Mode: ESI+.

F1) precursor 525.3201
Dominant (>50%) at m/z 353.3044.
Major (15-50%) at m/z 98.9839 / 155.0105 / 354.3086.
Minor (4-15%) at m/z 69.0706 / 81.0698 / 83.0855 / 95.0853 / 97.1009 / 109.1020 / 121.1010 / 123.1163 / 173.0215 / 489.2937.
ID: C25H50O9P+; most likely C25H49O9P as [M+H]+. No structure assigned. Confidence 0.98. Observed at 12.6 min.
Fragment ions: 69.0706 = C5H9+ | 81.0698 = C6H9+ | 83.0855 = C6H11+ | 95.0853 = C7H11+ | 97.1009 = C7H13+ | 98.9839 = H4O4P+ | 109.1020 = C8H13+ | 121.1010 = C9H13+ | 123.1163 = C9H15+ | 155.0105 = C3H8O5P+ | 173.0215 = C3H10O6P+ | 353.3044 = C22H41O3+ loss of C3H9O6P

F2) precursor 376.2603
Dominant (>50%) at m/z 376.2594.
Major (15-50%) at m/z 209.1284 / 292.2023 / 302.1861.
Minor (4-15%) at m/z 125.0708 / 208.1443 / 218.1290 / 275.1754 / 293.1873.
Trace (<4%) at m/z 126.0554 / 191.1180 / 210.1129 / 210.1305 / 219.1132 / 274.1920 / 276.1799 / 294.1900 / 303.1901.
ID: [M+H]+ of C21H33N3O3, probably CC(C)(C)C(=O)Nc1cc(NC(=O)C(C)(C)C)cc(NC(=O)C(C)(C)C)c1. Likely class: Benzene and substituted derivatives. Confidence 0.71. Observed at 9.5 min.
Fragment ions: 125.0708 = C6H9N2O+ | 126.0554 = C6H8NO2+ | 191.1180 = C11H15N2O+ loss of C10H19NO2 | 208.1443 = C11H18N3O+ loss of C10H16O2 | 209.1284 = C11H17N2O2+ loss of C10H17NO | 210.1129 = C11H16NO3+ loss of C10H18N2 | 218.1290 = C12H16N3O+ loss of C9H18O2 | 219.1132 = C12H15N2O2+ loss of C9H19NO | 274.1920 = C16H24N3O+ loss of C5H10O2 | 275.1754 = C16H23N2O2+ loss of C5H11NO | 292.2023 = C16H26N3O2+ loss of C5H8O | 302.1861 = C17H24N3O2+ loss of C4H10O | 376.2594 = precursor
Structure candidates for C21H33N3O3 [M+H]+, most likely first: CC(C)(C)C(=O)Nc1cc(NC(=O)C(C)(C)C)cc(NC(=O)C(C)(C)C)c1, p=71% | something else, p=29%

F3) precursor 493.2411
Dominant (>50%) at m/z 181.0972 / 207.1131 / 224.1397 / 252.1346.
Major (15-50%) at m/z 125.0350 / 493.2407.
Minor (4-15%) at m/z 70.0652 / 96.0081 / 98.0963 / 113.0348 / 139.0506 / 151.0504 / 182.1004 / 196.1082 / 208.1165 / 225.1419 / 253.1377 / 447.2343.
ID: Tentative composition C22H33N6O7+. Confidence 0.54. Observed at 5.3 min.
Fragment ions: 70.0652 = C4H8N+ | 96.0081 = C4H2NO2+ | 98.0963 = C6H12N+ | 113.0348 = C4H5N2O2+ | 125.0350 = C5H5N2O2+ | 139.0506 = C6H7N2O2+ | 151.0504 = C7H7N2O2+ | 181.0972 = C9H13N2O2+ | 196.1082 = C9H14N3O2+ | 207.1131 = C11H15N2O2+ | 224.1397 = C11H18N3O2+ | 252.1346 = C12H18N3O3+ | 447.2343 = C21H31N6O5+ loss of CH2O2 | 493.2407 = precursor

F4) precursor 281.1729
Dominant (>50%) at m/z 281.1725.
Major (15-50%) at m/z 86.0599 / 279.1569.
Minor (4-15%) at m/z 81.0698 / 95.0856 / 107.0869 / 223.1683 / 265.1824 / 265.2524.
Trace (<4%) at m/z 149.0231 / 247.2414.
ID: The ion is C14H26NaO4+. A better scan would help confirm this. Observed at 8.7 min.

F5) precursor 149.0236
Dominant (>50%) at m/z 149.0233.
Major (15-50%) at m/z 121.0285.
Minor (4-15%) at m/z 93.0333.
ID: The ion is C8H5O3+. Confidence 1.00. Observed at 7.6 min.
Fragment ions: 93.0333 = C6H5O+ loss of C2O2 | 121.0285 = C7H5O2+ loss of CO | 149.0233 = precursor

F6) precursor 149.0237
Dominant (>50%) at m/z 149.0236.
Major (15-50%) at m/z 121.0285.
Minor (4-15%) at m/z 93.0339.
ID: The ion is C8H5O3+. Confidence 1.00. Observed at 7.6 min.
Fragment ions: 93.0339 = C6H5O+ loss of C2O2 | 121.0285 = C7H5O2+ loss of CO | 149.0236 = precursor

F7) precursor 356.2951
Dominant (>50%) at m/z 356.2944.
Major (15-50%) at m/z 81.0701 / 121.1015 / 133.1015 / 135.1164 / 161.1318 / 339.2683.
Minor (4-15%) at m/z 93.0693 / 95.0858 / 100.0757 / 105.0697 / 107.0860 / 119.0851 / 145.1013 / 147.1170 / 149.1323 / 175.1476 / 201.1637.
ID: C24H38NO+; most likely C24H41NO3 as [M+H-2H2O]+. No structure assigned. Confidence 0.81. Observed at 8.4 min.
Fragment ions: 81.0701 = C6H9+ | 93.0693 = C7H9+ | 95.0858 = C7H11+ | 100.0757 = C5H10NO+ | 105.0697 = C8H9+ | 107.0860 = C8H11+ | 119.0851 = C9H11+ | 121.1015 = C9H13+ | 133.1015 = C10H13+ | 135.1164 = C10H15+ | 145.1013 = C11H13+ | 147.1170 = C11H15+ | 149.1323 = C11H17+ | 161.1318 = C12H17+ loss of C12H21NO | 175.1476 = C13H19+ loss of C11H19NO | 201.1637 = C15H21+ loss of C9H17NO | 339.2683 = C24H35O+ loss of NH3 | 356.2944 = precursor
Structure candidates, most likely first: CC(CCC(N)=O)C1CCC2C3CC(O)C4CC(O)CCC4(C)C3CCC12C as [M+H-2H2O]+ (in silico), p=8% | CC(CCC(N)=O)C1CCC2C3C(O)CC4CC(O)CCC4(C)C3CCC12C as [M+H-2H2O]+, p=4% | CC(CCC(N)=O)C1CCC2C3CC=C4CC(O)CCC4(C)C3CCC12C as [M+H-H2O]+, p=3% | something else, p=85%

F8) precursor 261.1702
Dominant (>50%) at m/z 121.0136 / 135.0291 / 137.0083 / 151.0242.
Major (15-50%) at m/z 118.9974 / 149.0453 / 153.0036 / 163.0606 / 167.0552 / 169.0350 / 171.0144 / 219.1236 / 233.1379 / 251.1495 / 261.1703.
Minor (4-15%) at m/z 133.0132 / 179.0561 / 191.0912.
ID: Neutral losses: C2H4 to 233.1379, C3H6 to 219.1236. Formula: undetermined. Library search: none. Observed at 12.0 min.

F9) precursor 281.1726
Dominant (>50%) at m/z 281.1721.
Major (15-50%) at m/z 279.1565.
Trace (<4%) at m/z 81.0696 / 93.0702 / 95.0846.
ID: C14H26NaO4+; most likely C14H26O4 as [M+Na]+. No structure assigned. Observed at 7.4 min.

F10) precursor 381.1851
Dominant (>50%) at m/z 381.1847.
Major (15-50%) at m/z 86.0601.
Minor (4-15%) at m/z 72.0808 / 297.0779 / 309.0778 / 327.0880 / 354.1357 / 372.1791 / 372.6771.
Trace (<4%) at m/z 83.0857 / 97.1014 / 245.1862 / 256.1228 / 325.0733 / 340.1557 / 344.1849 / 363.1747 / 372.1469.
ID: Neutral losses: H2O to 363.1747. Small ions: 97.1014 C7H13+, 86.0601 C4H8NO+, 83.0857 C6H11+, 72.0808 C4H10N+. Formula: undetermined. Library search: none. Observed at 4.0 min.

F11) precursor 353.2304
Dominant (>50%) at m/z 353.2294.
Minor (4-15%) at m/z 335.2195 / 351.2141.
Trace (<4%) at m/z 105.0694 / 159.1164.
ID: Tentative composition C18H34NaO5+. Observed at 8.6 min.

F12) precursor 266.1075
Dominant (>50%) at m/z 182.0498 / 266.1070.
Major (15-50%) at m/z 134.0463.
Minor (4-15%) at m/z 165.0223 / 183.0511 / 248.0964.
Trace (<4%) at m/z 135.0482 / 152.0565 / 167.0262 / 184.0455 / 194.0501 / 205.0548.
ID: [M+H]+ of C11H15N5OS, probably CSc1nc(NCC=C(C)CO)c2[nH]cnc2n1. Likely class: Imidazopyrimidines. Confidence 0.73. Observed at 4.8 min.
Fragment ions: 134.0463 = C5H4N5+ loss of C6H12OS | 165.0223 = C6H5N4S+ loss of C5H11NO | 182.0498 = C6H8N5S+ loss of C5H8O | 248.0964 = C11H14N5S+ loss of H2O | 266.1070 = precursor
Structure candidates for C11H15N5OS [M+H]+, most likely first: CSc1nc(NCC=C(C)CO)c2[nH]cnc2n1, p=73% | something else, p=27%

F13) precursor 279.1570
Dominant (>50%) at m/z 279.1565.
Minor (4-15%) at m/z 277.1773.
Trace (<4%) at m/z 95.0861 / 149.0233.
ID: Tentative composition C14H24NaO4+. A better scan would help confirm this. Observed at 7.5 min.

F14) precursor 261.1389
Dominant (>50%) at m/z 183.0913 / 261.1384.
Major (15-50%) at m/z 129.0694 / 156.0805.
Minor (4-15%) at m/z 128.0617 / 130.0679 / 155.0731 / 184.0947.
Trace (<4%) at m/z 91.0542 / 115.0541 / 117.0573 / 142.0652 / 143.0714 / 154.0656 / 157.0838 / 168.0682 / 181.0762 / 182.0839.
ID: [M+H]+ of C18H16N2; a weak lead is 2,5-dibenzylpyrazine, c1ccc(Cc2cnc(Cc3ccccc3)cn2)cc1 or something close to it. Confidence 0.58. Observed at 10.3 min.
Fragment ions: 129.0694 = C10H9+ loss of C8H8N2 | 156.0805 = C11H10N+ loss of C7H7N | 183.0913 = C12H11N2+ loss of C6H6 | 261.1384 = precursor
Structure candidates for C18H16N2 [M+H]+, most likely first: 2,5-dibenzylpyrazine, c1ccc(Cc2cnc(Cc3ccccc3)cn2)cc1, p=37% | 4,6-dibenzylpyrimidine, c1ccc(Cc2cc(Cc3ccccc3)ncn2)cc1, p=4% | something else, p=59%

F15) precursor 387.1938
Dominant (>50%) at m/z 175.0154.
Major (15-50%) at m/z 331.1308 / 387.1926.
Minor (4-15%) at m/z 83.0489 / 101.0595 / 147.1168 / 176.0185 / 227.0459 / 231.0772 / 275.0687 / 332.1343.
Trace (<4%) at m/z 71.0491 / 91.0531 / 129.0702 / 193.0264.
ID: Tentative composition C21H27N2O5+. A better scan would help confirm this. Observed at 10.0 min.

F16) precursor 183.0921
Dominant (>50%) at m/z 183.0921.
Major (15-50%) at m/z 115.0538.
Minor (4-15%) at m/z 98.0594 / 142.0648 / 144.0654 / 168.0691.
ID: [M+H]+ of C12H10N2; a weak lead is Harman, Cc1nccc2c1[nH]c1ccccc12 or something close to it. Confidence 0.53. Observed at 4.2 min.
Fragment ions: 115.0538 = C9H7+ loss of C3H4N2 | 142.0648 = C10H8N+ loss of C2H3N | 168.0691 = C11H8N2+• | 183.0921 = precursor
Structure candidates for C12H10N2 [M+H]+, most likely first: Harman, Cc1nccc2c1[nH]c1ccccc12, p=47% | 2-methyl-1H-benzo[f]benzimidazole, Cc1nc2cc3ccccc3cc2[nH]1, p=7% | 2-methyl-3H-benzo[e]benzimidazole, Cc1nc2c(ccc3ccccc32)[nH]1, p=4% | something else, p=42%

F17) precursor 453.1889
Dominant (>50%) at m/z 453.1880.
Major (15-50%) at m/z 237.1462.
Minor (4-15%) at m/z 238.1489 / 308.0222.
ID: C24H30NaO7+; most likely C24H30O7 as [M+Na]+. No structure assigned. Likely class: Benzene and substituted derivatives. This ion alone may not settle the call. Confidence 0.86. Observed at 9.6 min.
Fragment ions: 237.1462 = C12H22NaO3+ | 453.1880 = precursor

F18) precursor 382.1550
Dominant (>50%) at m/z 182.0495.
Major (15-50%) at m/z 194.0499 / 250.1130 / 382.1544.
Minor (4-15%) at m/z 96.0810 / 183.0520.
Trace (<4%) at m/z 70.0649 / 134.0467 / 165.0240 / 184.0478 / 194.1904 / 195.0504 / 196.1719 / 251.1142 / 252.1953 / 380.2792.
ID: [M+H]+ of C16H23N5O4S, probably CSc1nc(NCC=C(C)C)c2ncn(C3OC(CO)C(O)C3O)c2n1. Likely class: Purine nucleosides. Confidence 0.77. Observed at 7.5 min.
Fragment ions: 96.0810 = C6H10N+ | 182.0495 = C6H8N5S+ | 194.0499 = C7H8N5S+ loss of C9H16O4 | 250.1130 = C11H16N5S+ loss of C5H8O4 | 382.1544 = precursor
Structure candidates for C16H23N5O4S [M+H]+, most likely first: CSc1nc(NCC=C(C)C)c2ncn(C3OC(CO)C(O)C3O)c2n1, p=77% | something else, p=23%

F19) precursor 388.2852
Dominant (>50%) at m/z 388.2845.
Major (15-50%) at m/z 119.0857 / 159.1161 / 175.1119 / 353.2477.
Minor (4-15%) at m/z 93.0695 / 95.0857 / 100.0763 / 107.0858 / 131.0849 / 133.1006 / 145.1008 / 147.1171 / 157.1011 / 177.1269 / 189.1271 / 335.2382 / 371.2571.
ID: C24H38NO3+; most likely C24H37NO3 as [M+H]+. No structure assigned. Likely class: Steroids and steroid derivatives. Confidence 0.82. Observed at 8.9 min.
Fragment ions: 93.0695 = C7H9+ | 95.0857 = C7H11+ | 100.0763 = C5H10NO+ | 107.0858 = C8H11+ | 119.0857 = C9H11+ | 131.0849 = C10H11+ | 133.1006 = C10H13+ | 145.1008 = C11H13+ | 147.1171 = C11H15+ | 157.1011 = C12H13+ | 159.1161 = C12H15+ | 175.1119 = C12H15O+ | 177.1269 = C12H17O+ | 189.1271 = C13H17O+ loss of C11H21NO2 | 335.2382 = C24H31O+ loss of 2 H2O + NH3 | 353.2477 = C24H33O2+ loss of H2O + NH3 | 371.2571 = C24H35O3+ loss of NH3 | 388.2845 = precursor
Structure candidates for C24H37NO3 [M+H]+, most likely first: CC(CCC(N)=O)C1CCC2C3CC(=O)C4CC(=O)CCC4(C)C3CCC12C (in silico), p=8% | CC(CCC(N)=O)C1CCC2C3C(=O)CC4CC(=O)CCC4(C)C3CCC12C (in silico), p=7% | something else, p=85%

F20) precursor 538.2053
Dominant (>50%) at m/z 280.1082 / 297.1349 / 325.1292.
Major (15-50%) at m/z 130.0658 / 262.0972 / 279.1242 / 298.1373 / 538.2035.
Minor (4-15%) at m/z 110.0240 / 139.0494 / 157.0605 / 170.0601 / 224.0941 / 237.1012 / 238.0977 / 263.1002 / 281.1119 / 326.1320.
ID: Small ions: 157.0605 C6H9N2O3+, 110.0240 C5H4NO2+. Formula: undetermined. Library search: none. Observed at 4.9 min.

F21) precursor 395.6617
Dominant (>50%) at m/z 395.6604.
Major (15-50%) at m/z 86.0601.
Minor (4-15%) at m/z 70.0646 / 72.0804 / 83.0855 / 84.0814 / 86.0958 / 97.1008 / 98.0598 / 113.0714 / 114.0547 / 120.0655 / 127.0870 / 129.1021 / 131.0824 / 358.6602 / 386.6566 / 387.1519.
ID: Small ions: 129.1021 C6H13N2O+, 127.0870 C6H11N2O+, 120.0655 C4H10NO3+, 114.0547 C5H8NO2+, 113.0714 C5H9N2O+, 98.0598 C5H8NO+, 97.1008 C7H13+, 86.0601 C4H8NO+, 84.0814 C5H10N+, 83.0855 C6H11+, 72.0804 C4H10N+, 70.0646 C4H8N+. Possible markers: 84.0814 (lysine or pipecolate immonium), 70.0646 (proline immonium). Formula: undetermined. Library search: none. Observed at 4.4 min.

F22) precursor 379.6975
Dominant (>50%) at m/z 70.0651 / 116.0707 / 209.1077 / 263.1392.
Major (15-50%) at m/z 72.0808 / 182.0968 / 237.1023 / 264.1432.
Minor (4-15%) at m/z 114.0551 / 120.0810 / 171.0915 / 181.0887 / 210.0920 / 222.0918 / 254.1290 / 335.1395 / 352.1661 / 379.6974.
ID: Small ions: 171.0915 C11H11N2+, 120.0810 C8H10N+, 116.0707 C5H10NO2+, 114.0551 C5H8NO2+, 72.0808 C4H10N+, 70.0651 C4H8N+. Possible markers: 70.0651 (proline immonium). Formula: undetermined. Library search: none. Observed at 5.4 min.

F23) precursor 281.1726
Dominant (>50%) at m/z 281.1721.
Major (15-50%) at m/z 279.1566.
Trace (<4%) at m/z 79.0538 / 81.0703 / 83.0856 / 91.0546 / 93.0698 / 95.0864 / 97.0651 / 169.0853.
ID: C14H26NaO4+; most likely C14H26O4 as [M+Na]+. No structure assigned. Confidence 0.90. Observed at 7.9 min.
Fragment ions: 79.0538 = C6H7+ | 81.0703 = C6H9+ | 83.0856 = C6H11+ loss of C8H15NaO4 | 91.0546 = C7H7+ loss of C7H19NaO4 | 93.0698 = C7H9+ loss of C7H17NaO4 | 95.0864 = C7H11+ loss of C7H15NaO4 | 97.0651 = C6H9O+ loss of C8H17NaO3 | 169.0853 = C9H13O3+ loss of C5H13NaO | 281.1721 = precursor
Structure candidates for C14H26O4 [M+Na]+, most likely first: Tetradecanedioic acid, O=C(O)CCCCCCCCCCCCC(=O)O, p=22% | 2-hydroxyethyl 12-oxododecanoate, O=CCCCCCCCCCCC(=O)OCCO, p=3% | 12-acetyloxydodecanoic acid, CC(=O)OCCCCCCCCCCCC(=O)O, p=3% | something else, p=72%

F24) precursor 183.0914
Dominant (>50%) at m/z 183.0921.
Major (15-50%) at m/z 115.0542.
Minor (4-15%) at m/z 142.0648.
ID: [M+H]+ of C12H10N2; a weak lead is Harman, Cc1nccc2c1[nH]c1ccccc12 or something close to it. Confidence 0.54. Observed at 4.2 min.
Fragment ions: 115.0542 = C9H7+ loss of C3H4N2 | 142.0648 = C10H8N+ loss of C2H3N | 183.0921 = precursor
Structure candidates for C12H10N2 [M+H]+, most likely first: Harman, Cc1nccc2c1[nH]c1ccccc12, p=27% | 2-methyl-1H-benzo[f]benzimidazole, Cc1nc2cc3ccccc3cc2[nH]1, p=10% | 2-methyl-3H-benzo[e]benzimidazole, Cc1nc2c(ccc3ccccc32)[nH]1, p=8% | Marinoquinoline A, Cc1nc2ccccc2c2cc[nH]c12, p=3% | something else, p=52%

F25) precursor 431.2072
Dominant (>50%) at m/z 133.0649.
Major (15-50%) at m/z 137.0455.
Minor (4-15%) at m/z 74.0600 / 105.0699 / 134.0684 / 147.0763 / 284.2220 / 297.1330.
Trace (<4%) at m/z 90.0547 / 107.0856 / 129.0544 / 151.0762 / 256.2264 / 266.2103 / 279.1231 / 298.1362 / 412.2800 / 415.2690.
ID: C24H31O7+; most likely C24H30O7 as [M+H]+. No structure assigned. Likely class: Benzene and substituted derivatives. Confidence 0.88. Observed at 9.9 min.
Fragment ions: 105.0699 = C8H9+ | 133.0649 = C9H9O+ | 137.0455 = C4H9O5+ | 297.1330 = C15H21O6+ loss of C9H10O

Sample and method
Organism or sample type: Burkholderia cenocepacia
MS platform: impact II
Method: positive mode, impact II
Medium: synthetic CF sputum medium (SCFM2)
Genotype: wild type
Strain: K56-2
Project: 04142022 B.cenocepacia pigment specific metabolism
